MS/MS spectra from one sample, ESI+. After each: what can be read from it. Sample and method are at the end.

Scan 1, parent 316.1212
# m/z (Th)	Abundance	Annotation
86.096	94	C5H12N+
148.076	60	C9H10NO+ (loss of C5H12O4S)
157.134	102
176.107	89	C11H14NO+ (loss of C3H8O4S)
185.129	26
192.138	84	C12H18NO+ (loss of C2H4O4S)
216.138	87	C14H18NO+ (loss of H4O4S)
234.149	1000	C14H20NO2+ (loss of H2O3S)
235.152	188
316.121	40	precursor
Assignment: Best ion formula, uncertain: C14H22NO5S+. Confidence 0.58. Retention 2.2 min.

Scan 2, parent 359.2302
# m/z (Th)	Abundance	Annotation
70.065	255	C4H8N+
72.081	157	C4H10N+
86.096	1000	C5H12N+
116.071	93	C5H10NO2+
120.082	78
129.103	77	C6H13N2O+
132.081	67	C9H10N+
132.102	102	C6H14NO2+
155.118	66	C8H15N2O+
183.113	150	C9H15N2O2+ (loss of C7H16N2O3)
188.071	118	C11H10NO2+ (loss of C5H21N3O3)
200.140	318	C9H18N3O2+ (loss of C7H13NO3)
201.124	283	C9H17N2O3+ (loss of C7H14N2O2)
205.097	52
217.138	72
228.135	89	C10H18N3O3+ (loss of C6H13NO2)
229.118	135	C10H17N2O4+ (loss of C6H14N2O)
247.129	85	C10H19N2O5+ (loss of C6H12N2)
Assignment: Tentatively Asn-Leu-Ile, CCC(C)C(NC(=O)C(CC(C)C)NC(=O)C(N)CC(N)=O)C(=O)O or a related isomer (C16H30N4O5, [M+H]+). Class: Polypeptides. Confidence 0.52. Retention 2.3 min.

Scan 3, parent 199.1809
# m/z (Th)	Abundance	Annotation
70.066	118	C4H8N+ (loss of C7H15NO)
72.081	788	C4H10N+ (loss of C7H13NO)
74.097	1000	C4H12N+ (loss of C7H11NO)
84.082	117	C5H10N+ (loss of C6H13NO)
86.096	227	C5H12N+ (loss of C6H11NO)
95.086	133	C7H11+ (loss of C4H12N2O)
100.076	279	C5H10NO+ (loss of C6H13N)
109.102	112
119.086	308
125.004	129
128.951	389
135.082	120
135.947	144
137.096	379
146.962	333
153.958	119
158.964	123
199.181	342	precursor
Assignment: Best ion formula, uncertain: C11H23N2O+. Confidence 0.53. Retention 2.1 min.

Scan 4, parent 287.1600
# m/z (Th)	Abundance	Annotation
61.040	83
70.065	111	C4H8N+
72.081	100	C4H10N+
84.081	53	C5H10N+
85.040	1000	C3H5N2O+
86.096	137	C5H12N+
99.055	62	C4H7N2O+ (loss of C9H16O4)
107.086	61	C8H11+ (loss of C5H12N2O5)
139.112	67	C9H15O+ (loss of C4H8N2O4)
145.103	59
149.096	61	C10H13O+ (loss of C3H10N2O4)
163.112	85	C11H15O+ (loss of C2H8N2O4)
185.118	74	C10H17O3+ (loss of C3H6N2O2)
209.120	64
251.139	169	C13H19N2O3+ (loss of 2 H2O)
269.149	128	C13H21N2O4+ (loss of H2O)
269.190	136
287.160	663	precursor
Assignment: Best ion formula, uncertain: C13H23N2O5+. Confidence 0.72. Retention 2.2 min.

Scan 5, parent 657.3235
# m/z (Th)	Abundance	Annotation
70.065	955	C4H8N+
72.082	323	C4H10N+
84.045	119	C4H6NO+
86.096	1000	C5H12N+
102.056	97	C4H8NO2+
129.104	92
155.083	85
213.126	85
223.110	82	C14H16NaO+
227.105	82
229.122	84	C15H17O2+
230.117	283	C14H16NO2+
235.111	98
459.230	155
556.286	332
557.287	116
595.332	89
657.321	915	precursor
Assignment: Ion C30H46N6NaO9+, likely [M+Na]+ of C30H46N6O9; structure open. Another ion of the same compound would help confirm this. Confidence 0.72. Retention 2.3 min.

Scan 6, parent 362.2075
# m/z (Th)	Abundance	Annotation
70.065	1000	C4H8N+
72.081	457	C4H10N+
86.096	349	C5H12N+
116.071	210	C5H10NO2+
120.081	475	C8H10N+
129.103	111	C6H13N2O+
155.120	84
169.134	199	C9H17N2O+ (loss of C10H11NO3)
188.071	177	C11H10NO2+ (loss of C8H18N2O2)
197.132	99	C15H17+ (loss of C4H11N3O4)
203.125	80
205.101	68	C16H13+ (loss of C3H15N3O4)
215.139	424	C10H19N2O3+ (loss of C9H9NO)
217.136	115
219.150	111	C13H19N2O+ (loss of C6H9NO3)
263.140	88	C14H19N2O3+ (loss of C5H9NO)
309.187	67
362.207	81	precursor
Assignment: Ion C19H28N3O4+, likely [M+H]+ of C19H27N3O4; structure open. Confidence 0.80. Retention 2.3 min.
Structure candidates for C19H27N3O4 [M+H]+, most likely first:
  Pro-Phe-Val, CC(C)C(NC(=O)C(Cc1ccccc1)NC(=O)C1CCCN1)C(=O)O 0.09
  Phe-Pro-Val, CC(C)C(NC(=O)C1CCCN1C(=O)C(N)Cc1ccccc1)C(=O)O 0.03
  none of these 0.88

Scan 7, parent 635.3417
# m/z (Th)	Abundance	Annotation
70.065	1000	C4H8N+
71.069	34
72.081	39
86.097	344	C5H12N+
120.082	32
126.055	67	C6H8NO2+
183.150	50	C10H19N2O+
195.113	42	C10H15N2O2+
199.108	56	C9H15N2O3+
211.144	48	C11H19N2O2+
217.118	433
218.121	53
296.160	84	C14H22N3O4+
314.170	785	C14H24N3O5+
315.173	147
391.240	36
419.231	37
427.253	43
Assignment: Ion C30H47N6O9+, likely [M+H]+ of C30H46N6O9; structure open. Confidence 0.78. Retention 2.3 min.
Structure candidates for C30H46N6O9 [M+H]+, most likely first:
  CC(C)CC(NC(=O)C1CCCN1C(=O)C1CCC(=O)N1)C(=O)N1CCCC1C(=O)N1CCCC1C(=O)NC(C(=O)O)C(C)O (in silico) 0.12
  none of these 0.88

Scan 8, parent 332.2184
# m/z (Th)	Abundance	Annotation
60.045	67	C2H6NO+
69.070	23
70.065	56	C4H8N+
72.081	59	C4H10N+
86.096	414	C5H12N+
87.055	77	C3H7N2O+
87.100	24
116.071	36
120.081	30
128.107	60	C7H14NO+
132.102	37
173.129	1000	C8H17N2O2+ (loss of C7H13NO3)
174.132	106
201.124	190	C9H17N2O3+ (loss of C6H13NO2)
202.127	22
Assignment: Tentatively Ser-Ile-Leu, CCC(C)C(NC(=O)C(N)CO)C(=O)NC(CC(C)C)C(=O)O or a related isomer (C15H29N3O5, [M+H]+). Class: Carboxylic acids and derivatives. Confidence 0.51. Retention 2.2 min.

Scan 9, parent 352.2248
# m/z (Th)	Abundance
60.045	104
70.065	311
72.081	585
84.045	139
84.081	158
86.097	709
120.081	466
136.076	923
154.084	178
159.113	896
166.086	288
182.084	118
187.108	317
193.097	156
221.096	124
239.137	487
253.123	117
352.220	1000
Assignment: Fragments with one fitting formula: 120.081 C8H10N+, 86.097 C5H12N+, 84.081 C5H10N+, 84.045 C4H6NO+, 72.081 C4H10N+, 70.065 C4H8N+, 60.045 C2H6NO+. Retention 2.1 min.

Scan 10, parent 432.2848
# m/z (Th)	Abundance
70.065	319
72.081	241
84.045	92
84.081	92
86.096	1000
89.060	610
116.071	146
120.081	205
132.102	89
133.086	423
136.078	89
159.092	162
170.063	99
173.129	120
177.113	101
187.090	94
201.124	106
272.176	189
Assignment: Fragments with one fitting formula: 159.092 C10H11N2+, 120.081 C8H10N+, 116.071 C5H10NO2+, 89.060 C4H9O2+, 86.096 C5H12N+, 84.081 C5H10N+, 84.045 C4H6NO+, 72.081 C4H10N+, 70.065 C4H8N+. Retention 2.2 min.

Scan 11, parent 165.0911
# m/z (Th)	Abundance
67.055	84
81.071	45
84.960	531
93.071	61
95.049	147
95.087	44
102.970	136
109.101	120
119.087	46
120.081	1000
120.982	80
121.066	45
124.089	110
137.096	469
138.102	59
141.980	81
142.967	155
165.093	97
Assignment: Losses from the precursor: CO to 137.096. Fragments with one fitting formula: 120.081 C8H10N+, 109.101 C8H13+, 93.071 C7H9+, 67.055 C5H7+. Retention 2.2 min.

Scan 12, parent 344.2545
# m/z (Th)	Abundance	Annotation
69.070	22
70.065	41	C4H8N+
72.081	43	C4H10N+
86.096	1000	C5H12N+
87.100	52
101.071	34
187.144	212	C9H19N2O2+ (loss of C8H15NO2)
199.181	404	C11H23N2O+ (loss of C6H11NO3)
200.184	52
215.139	47	C10H19N2O3+ (loss of C7H15NO)
227.175	144	C12H23N2O2+ (loss of C5H11NO2)
228.179	24
231.170	47	C11H23N2O3+ (loss of C6H11NO)
Assignment: Tentatively Leu-Ile-Val, CCC(C)C(NC(=O)C(N)CC(C)C)C(=O)NC(C(=O)O)C(C)C or a related isomer (C17H33N3O4, [M+H]+). Confidence 0.52. Retention 2.2 min.
Structure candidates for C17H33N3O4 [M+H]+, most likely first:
  Leu-Leu-Val, CC(C)CC(N)C(=O)NC(CC(C)C)C(=O)NC(C(=O)O)C(C)C 0.05
  Ile-Leu-Val, CCC(C)C(N)C(=O)NC(CC(C)C)C(=O)NC(C(=O)O)C(C)C 0.03
  Leu-Ile-Val, CCC(C)C(NC(=O)C(N)CC(C)C)C(=O)NC(C(=O)O)C(C)C 0.03
  none of these 0.89

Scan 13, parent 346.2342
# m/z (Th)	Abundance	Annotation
70.065	40	C4H8N+
72.081	24
74.060	67	C3H8NO+
84.045	23
86.096	259	C5H12N+
101.071	131	C4H9N2O+
120.081	23
137.060	25
142.123	63	C8H16NO+
143.120	55
187.144	1000	C9H19N2O2+ (loss of C7H13NO3)
188.148	121
215.139	209	C10H19N2O3+ (loss of C6H13NO2)
216.143	26
Assignment: Tentatively Thr-Leu-Ile, CCC(C)C(NC(=O)C(CC(C)C)NC(=O)C(N)C(C)O)C(=O)O or a related isomer (C16H31N3O5, [M+H]+). Class: Polypeptides. Confidence 0.52. Retention 2.2 min.
Structure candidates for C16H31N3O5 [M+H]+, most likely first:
  Thr-Ile-Ile, CCC(C)C(NC(=O)C(NC(=O)C(N)C(C)O)C(C)CC)C(=O)O 0.13
  Thr-Ile-Leu, CCC(C)C(NC(=O)C(N)C(C)O)C(=O)NC(CC(C)C)C(=O)O 0.07
  Thr-Leu-Ile, CCC(C)C(NC(=O)C(CC(C)C)NC(=O)C(N)C(C)O)C(=O)O 0.05
  none of these 0.75

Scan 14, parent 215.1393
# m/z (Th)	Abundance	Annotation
56.050	138	C3H6N+ (loss of C7H13NO3)
67.055	117	C5H7+ (loss of C5H12N2O3)
69.071	77	C5H9+ (loss of C5H10N2O3)
70.065	151	C4H8N+ (loss of C6H11NO3)
72.081	268	C4H10N+ (loss of C6H9NO3)
74.097	64	C4H12N+ (loss of C6H7NO3)
86.097	71	C5H12N+ (loss of C5H7NO3)
95.086	69	C7H11+ (loss of C3H8N2O3)
109.101	217	C8H13+ (loss of C2H6N2O3)
137.096	202	C9H13O+ (loss of CH6N2O2)
154.123	1000	C9H16NO+ (loss of CH3NO2)
155.109	64
155.126	99
168.102	146	C9H14NO2+ (loss of CH5NO)
172.133	408	C9H18NO2+ (loss of HNCO)
180.138	219
198.149	232
215.141	123	precursor
Assignment: [M+H]+ of C10H18N2O3, probably Dethiobiotin, CC1NC(=O)NC1CCCCCC(=O)O. Confidence 0.74. Retention 2.2 min.
Structure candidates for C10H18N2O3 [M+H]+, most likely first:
  Dethiobiotin, CC1NC(=O)NC1CCCCCC(=O)O 0.74
  none of these 0.26

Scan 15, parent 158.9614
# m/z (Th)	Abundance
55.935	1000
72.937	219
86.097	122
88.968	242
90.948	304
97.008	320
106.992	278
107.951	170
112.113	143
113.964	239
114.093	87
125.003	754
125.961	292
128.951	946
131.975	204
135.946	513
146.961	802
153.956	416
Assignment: Reads as inorganic or metal-containing ion. Confidence 0.80. Retention 2.2 min.

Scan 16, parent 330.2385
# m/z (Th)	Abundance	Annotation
55.055	28
72.081	1000	C4H10N+
73.084	45
86.096	132	C5H12N+
132.102	41	C6H14NO2+ (loss of C10H18N2O2)
171.149	677	C9H19N2O+ (loss of C7H13NO3)
172.153	81
173.129	113	C8H17N2O2+ (loss of C8H15NO2)
185.165	36
199.144	285	C10H19N2O2+ (loss of C6H13NO2)
200.148	38
201.124	24
231.170	67	C11H23N2O3+ (loss of C5H9NO)
Assignment: Ion C16H32N3O4+, likely [M+H]+ of C16H31N3O4; structure open. Confidence 0.99. Retention 2.1 min.
Structure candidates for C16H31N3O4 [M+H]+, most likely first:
  Val-Val-Leu, CC(C)CC(NC(=O)C(NC(=O)C(N)C(C)C)C(C)C)C(=O)O 0.29
  Val-Val-Ile, CCC(C)C(NC(=O)C(NC(=O)C(N)C(C)C)C(C)C)C(=O)O 0.18
  none of these 0.53

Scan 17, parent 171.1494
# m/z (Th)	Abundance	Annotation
55.055	90	C4H7+ (loss of C5H12N2O)
72.045	539	C3H6NO+ (loss of C6H13N)
72.081	174	C4H10N+ (loss of C5H9NO)
83.086	190	C6H11+ (loss of C3H8N2O)
86.097	75	C5H12N+ (loss of C4H7NO)
89.071	901	C3H9N2O+ (loss of C6H10)
107.952	59
109.102	49	C8H13+ (loss of CH6N2O)
111.081	95	C7H11O+ (loss of C2H8N2)
112.077	60
122.019	143
125.098	54
125.961	87
130.125	55
130.968	130
148.977	337
150.014	296
171.149	1000	precursor
Assignment: Tentatively 3-Cyclohexyl-1,1-dimethylurea, CN(C)C(=O)NC1CCCCC1 (C9H18N2O, [M+H]+). Confidence 0.61. Retention 2.1 min.
Structure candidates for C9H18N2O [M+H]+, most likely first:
  3-Cyclohexyl-1,1-dimethylurea, CN(C)C(=O)NC1CCCCC1 0.61
  none of these 0.39

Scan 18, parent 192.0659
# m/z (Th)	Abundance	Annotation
58.066	24
110.072	25
120.081	21
133.065	22
133.101	54
135.044	81	C8H7O2+ (loss of C2H3NO)
146.060	1000	C9H8NO+ (loss of CH2O2)
147.064	132
174.055	55	C10H8NO2+ (loss of H2O)
Assignment: Tentatively 5-hydroxyindole-3-acetic acid, O=C(O)Cc1c[nH]c2ccc(O)cc12 (C10H9NO3, [M+H]+). Confidence 0.55. Retention 2.1 min.
Structure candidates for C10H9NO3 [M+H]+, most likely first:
  5-hydroxyindole-3-acetic acid, O=C(O)Cc1c[nH]c2ccc(O)cc12 0.55
  (2-oxo-2,3-dihydro-1H-indol-3-yl)acetic acid, O=C(O)CC1C(O)=Nc2ccccc21 0.07
  none of these 0.38

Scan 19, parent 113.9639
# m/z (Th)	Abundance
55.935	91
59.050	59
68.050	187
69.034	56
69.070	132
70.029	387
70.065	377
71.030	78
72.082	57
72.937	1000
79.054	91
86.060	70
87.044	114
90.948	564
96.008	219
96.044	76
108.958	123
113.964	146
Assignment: Reads as iron adduct ion (FeC2H4NO+). Confidence 0.97. Retention 2.3 min.

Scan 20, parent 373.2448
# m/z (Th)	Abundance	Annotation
70.065	77	C4H8N+
72.081	56	C4H10N+
84.045	51	C4H6NO+
84.081	37
86.097	1000	C5H12N+
87.101	40
102.055	54	C4H8NO2+
116.072	36
129.104	31
131.120	43
132.102	191	C6H14NO2+
157.133	50	C8H17N2O+
196.145	42	C10H18N3O+ (loss of C7H15NO4)
197.129	176	C10H17N2O2+ (loss of C7H16N2O3)
215.139	249	C10H19N2O3+ (loss of C7H14N2O2)
225.124	41	C11H17N2O3+ (loss of C6H16N2O2)
242.150	89	C11H20N3O3+ (loss of C6H13NO2)
243.138	250
Assignment: Tentatively Gln-Leu-Ile, CCC(C)C(NC(=O)C(CC(C)C)NC(=O)C(N)CCC(N)=O)C(=O)O or a related isomer (C17H32N4O5, [M+H]+). Class: Carboxylic acids and derivatives. Confidence 0.51. Retention 2.3 min.

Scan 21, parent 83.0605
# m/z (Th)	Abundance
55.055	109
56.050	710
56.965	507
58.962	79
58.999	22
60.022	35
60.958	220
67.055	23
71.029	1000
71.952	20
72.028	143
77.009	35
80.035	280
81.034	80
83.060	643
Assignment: Ion formula C4H7N2+; adduct and structure open. A better scan would help confirm this. Some main peaks are unassigned, so the spectrum may be mixed. Retention 2.2 min.

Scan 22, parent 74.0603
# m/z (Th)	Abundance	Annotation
55.055	12
56.050	561	C3H6N+ (loss of H2O)
56.966	75
57.034	240	C3H5O+ (loss of NH3)
58.027	12
58.030	59	C2H4NO+ (loss of CH4)
58.999	20
59.522	137
59.954	12
60.521	13
68.527	23
71.030	56
71.530	16
72.029	23
72.360	13
74.060	1000	precursor
Assignment: Ion formula C3H8NO+; adduct and structure open. May be an in-source fragment. Confidence 1.00. Retention 2.2 min.

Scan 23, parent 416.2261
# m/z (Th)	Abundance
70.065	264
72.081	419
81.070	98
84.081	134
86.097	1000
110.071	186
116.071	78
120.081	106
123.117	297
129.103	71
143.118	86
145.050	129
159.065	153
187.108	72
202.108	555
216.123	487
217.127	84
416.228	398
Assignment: Fragments with one fitting formula: 129.103 C6H13N2O+, 123.117 C9H15+, 120.081 C8H10N+, 116.071 C5H10NO2+, 86.097 C5H12N+, 84.081 C5H10N+, 81.070 C6H9+, 72.081 C4H10N+, 70.065 C4H8N+. Retention 2.2 min.

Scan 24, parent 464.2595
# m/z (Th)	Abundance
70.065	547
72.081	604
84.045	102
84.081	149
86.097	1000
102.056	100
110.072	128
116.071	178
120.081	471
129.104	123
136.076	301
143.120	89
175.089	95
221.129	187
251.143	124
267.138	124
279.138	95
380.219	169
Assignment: Fragments with one fitting formula: 120.081 C8H10N+, 116.071 C5H10NO2+, 102.056 C4H8NO2+, 86.097 C5H12N+, 84.081 C5H10N+, 84.045 C4H6NO+, 72.081 C4H10N+, 70.065 C4H8N+. Retention 2.3 min.

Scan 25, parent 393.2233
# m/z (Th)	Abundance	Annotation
70.065	195	C4H8N+
72.081	505	C4H10N+
84.081	59	C5H10N+
85.029	59	C4H5O2+
86.096	839	C5H12N+
114.091	840	C6H12NO+
120.081	192	C8H10N+
128.107	1000	C7H14NO+
129.112	74
136.076	171	C8H10NO+
149.023	186	C8H5O3+
150.027	102
185.165	96	C10H21N2O+
227.175	107	C12H23N2O2+ (loss of C5H10O6)
231.170	213	C11H23N2O3+ (loss of C6H10O5)
273.180	813	C13H25N2O4+ (loss of C4H8O4)
274.184	156
309.180	151	C16H25N2O4+ (loss of CH8O4)
Assignment: Ion C17H33N2O8+, likely [M+H]+ of C17H32N2O8; structure open. Class: Carboxylic acids and derivatives. Confidence 0.85. Retention 2.3 min.

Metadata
Organism or sample type: Mus musculus
Acquired on: Q-Exactive
Preparation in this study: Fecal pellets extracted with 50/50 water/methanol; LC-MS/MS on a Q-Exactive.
Sample metadata: extract: 50/50 water/methanol; time: collection 15; genotype: LDLR knockout; cage: 1; setting: In chamber; material: feces; medium: high-fat diet; dose: 8 weeks; treatment: intermittent hypoxia (IHH); latitude and longitude as deposited: 32.84 N, 117.26 W
Project: Mouse Fecal Metabolites
MassIVE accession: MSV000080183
